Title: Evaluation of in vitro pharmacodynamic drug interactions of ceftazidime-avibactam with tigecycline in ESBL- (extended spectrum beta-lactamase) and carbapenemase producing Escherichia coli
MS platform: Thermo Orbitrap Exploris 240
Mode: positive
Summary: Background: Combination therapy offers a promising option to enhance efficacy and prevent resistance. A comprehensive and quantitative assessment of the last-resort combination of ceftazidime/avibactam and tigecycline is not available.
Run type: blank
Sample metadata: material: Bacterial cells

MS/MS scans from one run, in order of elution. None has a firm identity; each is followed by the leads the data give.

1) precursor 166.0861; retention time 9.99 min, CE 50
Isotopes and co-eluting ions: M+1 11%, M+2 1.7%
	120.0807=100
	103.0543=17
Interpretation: [M+H]+ of C9H11NO2, probably Phenylalanine, NC(Cc1ccccc1)C(=O)O. Likely class: Carboxylic acids and derivatives. This scan alone may not settle the call. (p = 0.89).
Structure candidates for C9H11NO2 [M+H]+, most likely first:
- Phenylalanine, NC(Cc1ccccc1)C(=O)O, p=89%
- other, p=11%
Fragment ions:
- 103.0543 = C8H7+
- 120.0807 = C8H10N+ phenylalanine immonium

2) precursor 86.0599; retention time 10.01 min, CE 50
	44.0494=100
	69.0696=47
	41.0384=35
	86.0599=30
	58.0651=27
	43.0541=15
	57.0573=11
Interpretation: Ion C4H8NO+, likely [M+H]+ of C4H7NO; structure open. (p = 0.89) The spectrum may be mixed.
Structure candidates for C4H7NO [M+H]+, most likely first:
- pyrrolidin-3-one, O=C1CCNC1, p=10%
- 2-methylazetidin-3-one, CC1NCC1=O, p=3%
- other, p=87%
Fragment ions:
- 41.0384 = C3H5+
- 43.0541 = C3H7+
- 44.0494 = C2H6N+
- 58.0651 = C3H8N+
- 86.0599 = C4H8NO+ (precursor)

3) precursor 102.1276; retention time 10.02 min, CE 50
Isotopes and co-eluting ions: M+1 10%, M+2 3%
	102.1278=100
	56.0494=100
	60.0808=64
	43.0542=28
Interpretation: Ion formula C6H16N+; adduct and structure open.

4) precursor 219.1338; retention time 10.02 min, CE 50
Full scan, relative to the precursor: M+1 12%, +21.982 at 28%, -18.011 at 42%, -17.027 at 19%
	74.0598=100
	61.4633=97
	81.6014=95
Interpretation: Ion formula C9H19N2O4+; adduct and structure open. This scan alone may not settle the call. Much of the strong signal is not assigned to this ion.

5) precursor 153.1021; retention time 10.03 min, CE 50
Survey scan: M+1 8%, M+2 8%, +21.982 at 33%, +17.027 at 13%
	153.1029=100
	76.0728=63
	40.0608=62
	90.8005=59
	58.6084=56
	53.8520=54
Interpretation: Best ion formula, uncertain: C8H13N2O+. Possibly formed in the source. Much of the strong signal is not assigned to this ion.

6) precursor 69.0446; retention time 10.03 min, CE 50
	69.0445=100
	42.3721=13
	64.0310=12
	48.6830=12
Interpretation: Ion formula C3H5N2+; adduct and structure open. Possibly formed in the source.

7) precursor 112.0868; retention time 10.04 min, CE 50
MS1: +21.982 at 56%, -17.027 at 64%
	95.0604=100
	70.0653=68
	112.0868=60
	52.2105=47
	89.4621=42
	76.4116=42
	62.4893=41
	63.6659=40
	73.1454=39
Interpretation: Ion C5H10N3+, likely [M+H]+ of C5H9N3; structure open. Much of the strong signal is not assigned to this ion.

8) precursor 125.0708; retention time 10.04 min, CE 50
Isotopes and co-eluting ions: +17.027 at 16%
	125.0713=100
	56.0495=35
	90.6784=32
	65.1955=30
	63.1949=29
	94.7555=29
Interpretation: Best ion formula, uncertain: C6H9N2O+. This scan alone may not settle the call.

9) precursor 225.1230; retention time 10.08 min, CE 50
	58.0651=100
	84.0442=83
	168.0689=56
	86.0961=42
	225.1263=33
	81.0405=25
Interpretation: Ion formula C11H17N2O3+; adduct and structure open. This scan alone may not settle the call. (p = 0.97) The spectrum may be mixed.
Fragment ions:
- 58.0651 = C3H8N+
- 84.0442 = C4H6NO+
- 86.0961 = C5H12N+

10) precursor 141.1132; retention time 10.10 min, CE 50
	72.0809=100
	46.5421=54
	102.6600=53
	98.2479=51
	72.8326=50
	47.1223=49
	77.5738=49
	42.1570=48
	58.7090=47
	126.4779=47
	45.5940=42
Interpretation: Ion formula C6H13N4+; adduct and structure open. This scan alone may not settle the call. Much of the strong signal is not assigned to this ion. The spectrum may be mixed.

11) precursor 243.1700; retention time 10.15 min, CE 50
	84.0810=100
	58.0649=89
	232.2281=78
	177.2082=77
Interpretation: Best ion formula, uncertain: C12H23N2O3+. (p = 0.85) The spectrum may be mixed.
Fragment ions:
- 58.0649 = C3H8N+
- 84.0810 = C5H10N+

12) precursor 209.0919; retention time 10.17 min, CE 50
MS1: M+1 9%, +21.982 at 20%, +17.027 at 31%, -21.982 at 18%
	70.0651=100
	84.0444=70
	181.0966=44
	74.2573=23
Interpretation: Ion formula C10H13N2O3+; adduct and structure open. Likely class: Carboxylic acids and derivatives. (p = 1.00).
Structure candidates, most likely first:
- 1,7-diazatricyclo[7.3.0.03,7]dodecane-2,6,8-trione, O=C1C2CCC(=O)N2C(=O)C2CCCN12 as [M+H]+, p=21%
- Cyclo(Pro-Glu), O=C(O)CCC1NC(=O)C2CCCN2C1=O as [M+H-H2O]+, p=10%
- PyroGlu-Pro, O=C1CCC(C(=O)N2CCCC2C(=O)O)N1 as [M+H-H2O]+, p=6%
- other, p=63%
Fragment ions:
- 70.0651 = C4H8N+
- 84.0444 = C4H6NO+
- 181.0966 = C9H13N2O2+

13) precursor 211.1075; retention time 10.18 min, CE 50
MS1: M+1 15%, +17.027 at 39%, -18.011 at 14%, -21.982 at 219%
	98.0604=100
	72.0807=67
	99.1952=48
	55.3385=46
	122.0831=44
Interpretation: Ion formula C10H15N2O3+; adduct and structure open. (p = 0.92).
Fragment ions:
- 72.0807 = C4H10N+
- 98.0604 = C5H8NO+
- 122.0831 = C7H10N2+•

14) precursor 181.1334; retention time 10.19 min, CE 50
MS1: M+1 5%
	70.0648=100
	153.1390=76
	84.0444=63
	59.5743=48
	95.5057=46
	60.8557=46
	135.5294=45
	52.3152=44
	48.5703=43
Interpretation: Ion formula C10H17N2O+; adduct and structure open. Much of the strong signal is not assigned to this ion.

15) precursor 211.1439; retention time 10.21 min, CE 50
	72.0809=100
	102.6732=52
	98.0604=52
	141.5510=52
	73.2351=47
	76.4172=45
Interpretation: Ion formula C11H19N2O2+; adduct and structure open. This scan alone may not settle the call. Much of the strong signal is not assigned to this ion. The spectrum may be mixed.

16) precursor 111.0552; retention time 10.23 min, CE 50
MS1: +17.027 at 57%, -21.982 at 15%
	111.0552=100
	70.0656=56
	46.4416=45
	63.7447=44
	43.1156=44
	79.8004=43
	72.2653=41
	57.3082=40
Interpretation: Best ion formula, uncertain: C5H7N2O+. Possibly formed in the source. Much of the strong signal is not assigned to this ion.

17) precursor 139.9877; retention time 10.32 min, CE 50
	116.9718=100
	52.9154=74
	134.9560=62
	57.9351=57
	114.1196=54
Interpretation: Likely inorganic or metal-containing ion. (p = 0.65) The spectrum may be mixed.

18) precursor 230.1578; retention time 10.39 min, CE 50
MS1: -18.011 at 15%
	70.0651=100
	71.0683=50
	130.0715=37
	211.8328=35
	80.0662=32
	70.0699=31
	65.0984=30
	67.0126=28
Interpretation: Ion formula C11H21N2O3+; adduct and structure open. What was isolated is the M+1 isotope of that ion.

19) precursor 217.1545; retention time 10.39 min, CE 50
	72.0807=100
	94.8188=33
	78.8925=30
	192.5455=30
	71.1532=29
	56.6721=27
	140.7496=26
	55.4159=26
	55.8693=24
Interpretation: Best ion formula, uncertain: C10H21N2O3+. This scan alone may not settle the call. Much of the strong signal is not assigned to this ion. The spectrum may be mixed.

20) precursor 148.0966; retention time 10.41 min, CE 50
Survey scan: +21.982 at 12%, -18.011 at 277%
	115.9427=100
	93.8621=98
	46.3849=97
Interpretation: Best ion formula, uncertain: C6H14NO3+. This ion alone may not settle the call. Much of the strong signal is not assigned to this ion.

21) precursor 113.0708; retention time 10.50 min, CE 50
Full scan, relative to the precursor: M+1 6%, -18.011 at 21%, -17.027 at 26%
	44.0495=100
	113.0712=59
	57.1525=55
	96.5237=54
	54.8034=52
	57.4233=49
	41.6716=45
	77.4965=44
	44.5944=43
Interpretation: Ion formula C5H9N2O+; adduct and structure open. This scan alone may not settle the call. Much of the strong signal is not assigned to this ion.

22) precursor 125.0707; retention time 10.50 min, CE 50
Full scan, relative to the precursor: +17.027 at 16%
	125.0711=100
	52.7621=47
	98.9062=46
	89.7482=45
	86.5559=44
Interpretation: Best ion formula, uncertain: C6H9N2O+. This ion alone may not settle the call. Much of the strong signal is not assigned to this ion.
